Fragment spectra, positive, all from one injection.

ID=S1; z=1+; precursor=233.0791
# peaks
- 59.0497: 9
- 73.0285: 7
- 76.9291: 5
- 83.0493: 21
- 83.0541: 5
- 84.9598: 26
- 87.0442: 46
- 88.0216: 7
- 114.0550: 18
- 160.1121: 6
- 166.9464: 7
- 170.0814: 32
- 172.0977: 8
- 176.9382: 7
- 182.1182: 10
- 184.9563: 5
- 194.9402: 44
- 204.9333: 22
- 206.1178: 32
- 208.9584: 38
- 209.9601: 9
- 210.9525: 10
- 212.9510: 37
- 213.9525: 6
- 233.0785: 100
By mass alone: 87.0442 C4H7O2+, 73.0285 C3H5O2+, 59.0497 C3H7O+. Observed at 0.4 min.

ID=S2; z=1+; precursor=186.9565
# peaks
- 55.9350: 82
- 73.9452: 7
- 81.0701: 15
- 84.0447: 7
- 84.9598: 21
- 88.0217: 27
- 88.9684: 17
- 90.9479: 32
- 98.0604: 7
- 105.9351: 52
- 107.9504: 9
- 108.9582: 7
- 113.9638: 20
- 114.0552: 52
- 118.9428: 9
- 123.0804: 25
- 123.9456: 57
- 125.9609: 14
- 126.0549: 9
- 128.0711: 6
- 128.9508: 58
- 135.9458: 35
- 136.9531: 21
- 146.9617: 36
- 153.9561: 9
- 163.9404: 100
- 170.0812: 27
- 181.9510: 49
Likely inorganic or metal-containing ion. (p = 0.80). Observed at 0.4 min.

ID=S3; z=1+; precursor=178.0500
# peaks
- 55.9350: 8
- 58.0657: 9
- 88.0216: 6
- 88.9686: 7
- 91.0542: 8 C7H7+ (loss of C2HNO3)
- 95.0494: 6 C6H7O+ (loss of C3HNO2)
- 105.0702: 2
- 118.0864: 6
- 119.0494: 22 C8H7O+ (loss of CHNO2)
- 122.0603: 10 C7H8NO+ (loss of C2O2)
- 125.9611: 4
- 128.9510: 24
- 130.9819: 7
- 133.0647: 2
- 135.0314: 7
- 135.9459: 9
- 146.9614: 15
- 147.0443: 6
- 150.0553: 100 C8H8NO2+ (loss of CO)
- 151.0588: 9
- 153.9561: 7
- 153.9980: 11
- 155.9749: 7
- 161.0596: 6
- 172.9530: 3
- 178.0500: 39 C9H8NO3+ precursor
Ion formula probably C9H8NO3+. (p = 0.62). Observed at 0.5 min.

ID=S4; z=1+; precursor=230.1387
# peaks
- 59.0497: 18 C3H7O+
- 71.0493: 4
- 84.9600: 9
- 86.0602: 18 C4H8NO+
- 101.0598: 100 C5H9O2+
- 115.0754: 7 C6H11O2+
- 154.1230: 6 C9H16NO+ (loss of C2H4O3)
- 170.1175: 10 C9H16NO2+ (loss of C2H4O2)
- 174.9001: 6
- 184.0976: 7 C9H14NO3+ (loss of C2H6O)
- 192.9115: 10
- 198.1126: 30 C10H16NO3+ (loss of CH4O)
- 212.0712: 9
- 230.1391: 76 C11H20NO4+ precursor
Ion C11H20NO4+, likely [M+H]+ of C11H19NO4; structure open. (p = 0.74). Observed at 0.5 min.

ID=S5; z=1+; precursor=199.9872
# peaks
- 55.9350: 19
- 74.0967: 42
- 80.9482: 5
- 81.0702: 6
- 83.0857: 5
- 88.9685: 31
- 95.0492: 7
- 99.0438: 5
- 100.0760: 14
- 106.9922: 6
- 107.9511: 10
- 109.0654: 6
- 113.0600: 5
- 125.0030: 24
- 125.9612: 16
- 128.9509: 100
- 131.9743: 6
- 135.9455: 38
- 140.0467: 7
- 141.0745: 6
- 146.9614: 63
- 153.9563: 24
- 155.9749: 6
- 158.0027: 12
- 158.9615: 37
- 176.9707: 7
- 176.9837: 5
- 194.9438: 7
Likely inorganic or metal-containing ion. (p = 0.80). Observed at 0.5 min.

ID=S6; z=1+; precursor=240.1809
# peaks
- 57.0340: 2
- 57.0704: 2
- 59.0497: 19 C3H7O+
- 71.0499: 2
- 81.0702: 2
- 83.0495: 2
- 84.9600: 3
- 87.0441: 8 C4H7O2+
- 89.0598: 68 C4H9O2+
- 90.0631: 2
- 95.0856: 4
- 99.0440: 4 C5H7O2+
- 105.0336: 42
- 107.0701: 5 C4H11O3+
- 109.1014: 3
- 119.0855: 3
- 133.0861: 34
- 151.0971: 3
- 163.0754: 36
- 164.0792: 4
- 172.0972: 5
- 177.1128: 4 C8H17O4+ (loss of C2H9NO)
- 194.0815: 10
- 194.9431: 4
- 195.1230: 100 C8H19O5+ (loss of C2H7N)
- 196.1272: 5
- 217.9600: 4
- 222.1129: 7
Ion formula probably C10H26NO5+. (p = 0.68). Observed at 0.5 min.
Candidates for C10H22O5 [M+NH4]+, with the chance of each: 3,6,9,12-Tetraoxatetradecan-1-ol, CCOCCOCCOCCOCCO: 26%; Tetraglyme, COCCOCCOCCOCCOC: 5%; other: 69%

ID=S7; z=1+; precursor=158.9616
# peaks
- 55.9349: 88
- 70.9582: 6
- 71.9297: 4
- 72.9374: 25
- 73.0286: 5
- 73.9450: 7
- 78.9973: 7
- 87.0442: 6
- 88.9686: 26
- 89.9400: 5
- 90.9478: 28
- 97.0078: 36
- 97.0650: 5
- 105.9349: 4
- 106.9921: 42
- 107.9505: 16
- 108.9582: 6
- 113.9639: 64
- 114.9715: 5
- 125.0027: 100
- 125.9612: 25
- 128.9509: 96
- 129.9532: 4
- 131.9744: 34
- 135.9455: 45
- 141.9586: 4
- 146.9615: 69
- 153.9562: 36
Likely inorganic or metal-containing ion. (p = 0.80). Observed at 0.6 min.

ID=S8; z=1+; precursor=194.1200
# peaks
- 58.0656: 17 C3H8N+
- 59.0496: 6 C3H7O+
- 89.0599: 87
- 107.0492: 2
- 107.0704: 4
- 133.0861: 22
- 135.0442: 51 C8H7O2+ (loss of C3H9N)
- 136.0475: 4
- 138.0664: 7
- 151.0967: 4
- 170.9738: 2
- 177.1122: 2
- 194.1178: 100 C11H16NO2+ precursor
Ion formula probably C11H16NO2+. (p = 0.66). Observed at 0.6 min.
Candidates for C11H16NO2 [M]+, with the chance of each: (3-carboxyphenyl)methyl-trimethylazanium, C[N+](C)(C)Cc1cccc(C(=O)O)c1: 27%; (4-carboxyphenyl)methyl-trimethylazanium, C[N+](C)(C)Cc1ccc(C(=O)O)cc1: 5%; other: 68%

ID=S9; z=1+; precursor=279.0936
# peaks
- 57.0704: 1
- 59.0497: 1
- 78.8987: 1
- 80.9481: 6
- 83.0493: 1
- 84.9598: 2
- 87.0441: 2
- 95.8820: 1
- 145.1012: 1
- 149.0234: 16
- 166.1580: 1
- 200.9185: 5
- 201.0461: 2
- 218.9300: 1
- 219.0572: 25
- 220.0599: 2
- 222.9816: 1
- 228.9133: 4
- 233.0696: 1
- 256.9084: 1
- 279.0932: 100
Ion formula C18H16OP+; adduct and structure open. A better scan would help confirm this. Observed at 0.6 min.

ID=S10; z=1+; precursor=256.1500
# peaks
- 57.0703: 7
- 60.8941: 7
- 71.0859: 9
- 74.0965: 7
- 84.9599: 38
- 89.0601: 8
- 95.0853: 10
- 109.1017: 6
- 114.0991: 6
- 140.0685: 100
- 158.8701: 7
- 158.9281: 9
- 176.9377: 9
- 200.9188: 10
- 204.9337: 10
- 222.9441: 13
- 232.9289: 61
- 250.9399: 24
Ion formula probably C11H23NNaO4+. This ion alone may not settle the call. Much of the strong signal is not assigned to this ion. Observed at 0.6 min.

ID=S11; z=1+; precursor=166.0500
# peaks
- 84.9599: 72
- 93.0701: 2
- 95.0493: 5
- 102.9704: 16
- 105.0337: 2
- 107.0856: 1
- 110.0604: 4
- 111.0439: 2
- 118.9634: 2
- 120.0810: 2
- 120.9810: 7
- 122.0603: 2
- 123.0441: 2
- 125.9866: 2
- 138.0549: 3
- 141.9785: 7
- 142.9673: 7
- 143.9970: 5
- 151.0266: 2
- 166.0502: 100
Probably not a sample metabolite as such: calcium adduct ion, CaC2H12N3O3+. (p = 0.59). Observed at 0.6 min.

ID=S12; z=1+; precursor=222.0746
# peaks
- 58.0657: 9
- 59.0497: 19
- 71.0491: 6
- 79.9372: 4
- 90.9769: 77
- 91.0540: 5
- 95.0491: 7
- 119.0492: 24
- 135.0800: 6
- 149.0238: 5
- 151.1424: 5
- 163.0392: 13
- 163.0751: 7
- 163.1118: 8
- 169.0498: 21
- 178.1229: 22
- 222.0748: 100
Ion formula C9H13NNaO4+; adduct and structure open. This ion alone may not settle the call. Observed at 0.6 min.

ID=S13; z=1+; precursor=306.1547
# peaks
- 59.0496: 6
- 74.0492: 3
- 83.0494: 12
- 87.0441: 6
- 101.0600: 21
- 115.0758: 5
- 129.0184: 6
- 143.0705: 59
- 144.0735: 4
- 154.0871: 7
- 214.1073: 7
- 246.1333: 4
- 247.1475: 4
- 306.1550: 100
Formula candidates: C13H24NO7+, score 0.60. Under C13H24NO7+: assigned ions: 246.1333 C11H20NO5+, 214.1073 C10H16NO4+, 154.0871 C8H12NO2+, 143.0705 C7H11O3+, 129.0184 C5H5O4+, 115.0758 C6H11O2+, 101.0600 C5H9O2+, 87.0441 C4H7O2+, 83.0494 C5H7O+, 59.0496 C3H7O+. Observed at 0.6 min.

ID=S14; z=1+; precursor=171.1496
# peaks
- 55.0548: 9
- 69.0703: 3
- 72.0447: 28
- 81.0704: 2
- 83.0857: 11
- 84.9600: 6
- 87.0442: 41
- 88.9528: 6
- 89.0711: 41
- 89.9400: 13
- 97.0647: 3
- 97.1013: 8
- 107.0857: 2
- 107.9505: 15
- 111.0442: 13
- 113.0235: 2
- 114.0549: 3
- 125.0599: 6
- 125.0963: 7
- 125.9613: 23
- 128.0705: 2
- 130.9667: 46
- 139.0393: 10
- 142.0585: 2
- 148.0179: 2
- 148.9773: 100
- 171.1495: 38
Ion C9H19N2O+, likely [M+H]+ of C9H18N2O; structure open. Much of the strong signal is not assigned to this ion. Observed at 0.6 min.

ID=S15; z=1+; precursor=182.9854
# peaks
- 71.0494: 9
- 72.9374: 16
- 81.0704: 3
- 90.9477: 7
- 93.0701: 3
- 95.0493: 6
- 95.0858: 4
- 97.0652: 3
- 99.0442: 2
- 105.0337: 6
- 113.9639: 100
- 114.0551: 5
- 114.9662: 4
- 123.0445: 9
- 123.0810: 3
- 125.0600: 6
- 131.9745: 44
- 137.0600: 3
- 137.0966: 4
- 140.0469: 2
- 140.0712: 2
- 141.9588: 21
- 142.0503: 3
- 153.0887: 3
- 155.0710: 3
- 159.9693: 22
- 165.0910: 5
Probably not a sample metabolite as such: iron adduct ion, FeC5H7N2O2+. A better scan would help confirm this. (p = 0.92). Observed at 0.6 min.

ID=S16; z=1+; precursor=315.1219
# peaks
- 105.0336: 18 C7H5O+ benzoyl
- 149.0600: 100 C9H9O2+ (piece *CCOC(=O)c1ccccc1)
- 150.0632: 12
Likely Diethylene glycol dibenzoate, O=C(OCCOCCOC(=O)c1ccccc1)c1ccccc1 (C18H18O5, [M+H]+). A better scan would help confirm this. (p = 0.76). Observed at 0.6 min.
Candidates for C18H18O5 [M+H]+, with the chance of each: Diethylene glycol dibenzoate, O=C(OCCOCCOC(=O)c1ccccc1)c1ccccc1: 76%; other: 24%

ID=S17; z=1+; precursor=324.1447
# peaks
- 59.0497: 11 C3H7O+
- 83.0494: 6 C5H7O+
- 113.0600: 6 C6H9O2+
- 115.0753: 10 C6H11O2+
- 127.0758: 6 C7H11O2+
- 164.1072: 52 C10H14NO+
- 216.1028: 11 C13H14NO2+
- 219.1870: 5
- 234.1129: 100 C13H16NO3+ (loss of C3H6O3)
- 235.1166: 11
- 262.1443: 61 C15H20NO3+ (loss of CH2O3)
- 280.1553: 32 C15H22NO4+ (loss of CO2)
- 294.3321: 6
- 314.3004: 5
- 324.1453: 24 C16H22NO6+ precursor
Ion formula probably C16H22NO6+. (p = 0.57). Observed at 0.7 min.

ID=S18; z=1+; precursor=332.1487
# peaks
- 105.0339: 8 C7H5O+
- 149.0600: 100 C9H9O2+
- 150.0634: 10
Tentatively Diethylene glycol dibenzoate, O=C(OCCOCCOC(=O)c1ccccc1)c1ccccc1 (C18H18O5, [M+NH4]+). Likely class: Benzene and substituted derivatives. (p = 0.70). Observed at 0.7 min.
Candidates for C18H18O5 [M+NH4]+, with the chance of each: Diethylene glycol dibenzoate, O=C(OCCOCCOC(=O)c1ccccc1)c1ccccc1: 70%; other: 30%

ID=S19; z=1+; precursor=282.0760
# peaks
- 182.0599: 2
- 210.0554: 10 C13H8NO2+ (loss of C3H4O2)
- 210.0909: 6 C14H12NO+ (loss of C2O3)
- 238.0866: 56 C15H12NO2+ (loss of CO2)
- 239.0899: 11
- 282.0761: 100 C16H12NO4+ precursor
Ion C16H12NO4+, likely [M+H]+ of C16H11NO4; structure open. (p = 0.82). Observed at 0.7 min.

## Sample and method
Source: Homo sapiens
Mass spectrometer: Q Exactive
Method: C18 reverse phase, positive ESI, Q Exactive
Extract: ethanol-water (9:1)
Run type: standard
